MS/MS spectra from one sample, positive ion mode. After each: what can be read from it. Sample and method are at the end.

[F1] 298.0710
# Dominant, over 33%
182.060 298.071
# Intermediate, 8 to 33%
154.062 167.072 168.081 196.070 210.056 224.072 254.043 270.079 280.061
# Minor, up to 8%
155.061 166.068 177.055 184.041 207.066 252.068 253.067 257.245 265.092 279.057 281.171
C16H12NO5+; most likely C16H11NO5 as [M+H]+. No structure assigned. Observed at 2.5 min.
Peaks: 298.071 = C16H12NO5+ (precursor); 280.061 = C16H10NO4+ (loss of H2O); 224.072 = C14H10NO2+ (loss of C2H2O3); 210.056 = C13H8NO2+ (loss of C3H4O3); 184.041 = C11H6NO2+; 182.060 = C12H8NO+; 177.055 = C10H9O3+; 168.081 = C12H10N+; 167.072 = C12H9N+•

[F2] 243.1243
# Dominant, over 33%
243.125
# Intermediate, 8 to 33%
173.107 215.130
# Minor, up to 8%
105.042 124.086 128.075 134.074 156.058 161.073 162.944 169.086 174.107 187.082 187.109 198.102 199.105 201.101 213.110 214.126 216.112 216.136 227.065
Best ion formula, uncertain: C13H15N4O+. Observed at 2.5 min.
Peaks: 243.125 = C13H15N4O+ (precursor); 216.112 = C12H14N3O+ (loss of HCN); 215.130 = C12H15N4+ (loss of CO); 201.101 = C12H13N2O+ (loss of CH2N2); 198.102 = C12H12N3+ (loss of CH3NO); 173.107 = C11H13N2+ (loss of C2H2N2O); 156.058 = C11H8O+•; 134.074 = C9H10O+•; 124.086 = C6H10N3+
Possible structures for C13H14N4O [M+H]+ (probability): O=C1CN2Cc3c(ccc4c3NCCC4)N=C2N1: 19%; other: 81%

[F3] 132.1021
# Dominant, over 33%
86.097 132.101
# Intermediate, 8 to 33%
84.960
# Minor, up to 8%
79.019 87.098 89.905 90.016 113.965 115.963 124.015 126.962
C6H14NO2+; most likely C6H13NO2 as [M+H]+. No structure assigned. A better scan would help confirm this. Observed at 2.5 min.
Peaks: 132.101 = C6H14NO2+ (precursor); 86.097 = C5H12N+ (loss of CH2O2)
Possible structures for C6H13NO2 [M+H]+ (probability): Leucine, CC(C)CC(N)C(=O)O: 11%; Isoleucine, CCC(C)C(N)C(=O)O: 4%; other: 85%

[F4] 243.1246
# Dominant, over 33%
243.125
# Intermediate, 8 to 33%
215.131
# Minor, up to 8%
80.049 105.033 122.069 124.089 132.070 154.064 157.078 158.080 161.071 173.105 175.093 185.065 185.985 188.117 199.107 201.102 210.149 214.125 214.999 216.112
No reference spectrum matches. No formula scored well. Neutral losses: HCN to 216.112. Observed at 2.5 min.

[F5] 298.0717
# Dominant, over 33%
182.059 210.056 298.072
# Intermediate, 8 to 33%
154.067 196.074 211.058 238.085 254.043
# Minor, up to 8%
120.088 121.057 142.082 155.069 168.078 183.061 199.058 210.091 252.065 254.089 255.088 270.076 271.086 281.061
C16H12NO5+; most likely C16H11NO5 as [M+H]+. No structure assigned. A better scan would help confirm this. Observed at 2.5 min.
Peaks: 298.072 = C16H12NO5+ (precursor); 270.076 = C15H12NO4+ (loss of CO); 252.065 = C15H10NO3+ (loss of CH2O2); 210.091 = C14H12NO+ (loss of C2O4); 210.056 = C13H8NO2+ (loss of C3H4O3); 182.059 = C12H8NO+

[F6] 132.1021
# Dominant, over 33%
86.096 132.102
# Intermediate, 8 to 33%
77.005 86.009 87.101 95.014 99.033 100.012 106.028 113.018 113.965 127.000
Ion formula C6H14NO2+; adduct and structure open. A better scan would help confirm this. Observed at 2.5 min.

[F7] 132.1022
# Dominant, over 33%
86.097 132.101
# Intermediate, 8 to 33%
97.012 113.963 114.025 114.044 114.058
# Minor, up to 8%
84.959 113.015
[M+H]+ of C6H13NO2; a weak lead is Leucine, CC(C)CC(N)C(=O)O or something close to it. Class: Carboxylic acids and derivatives. A better scan would help confirm this. Observed at 2.6 min.
Peaks: 132.101 = C6H14NO2+ (precursor); 86.097 = C5H12N+ (loss of CH2O2)
Possible structures for C6H13NO2 [M+H]+ (probability): Leucine, CC(C)CC(N)C(=O)O: 55%; Isoleucine, CCC(C)C(N)C(=O)O: 6%; other: 39%

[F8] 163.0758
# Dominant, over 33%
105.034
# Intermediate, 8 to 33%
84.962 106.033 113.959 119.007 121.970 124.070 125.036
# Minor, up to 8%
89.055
C10H11O2+; most likely C10H10O2 as [M+H]+. No structure assigned. Observed at 2.6 min.
Peaks: 105.034 = C7H5O+ (loss of C3H6O)
Possible structures for C10H10O2 [M+H]+ (probability): 1-(7-methoxycyclohepta-1,3,4,6-tetraen-1-yl)ethanone, COC1=CC=C=CC=C1C(C)=O: 16%; Benzoylacetone, CC(=O)CC(=O)c1ccccc1: 13%; Allyl benzoate, C=CCOC(=O)c1ccccc1: 8%; other: 63%

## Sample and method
Instrument: maXis
Run details: run type: pooled QC
Dataset: CMI - UVA Fecal Metabolomics 10.11.2018
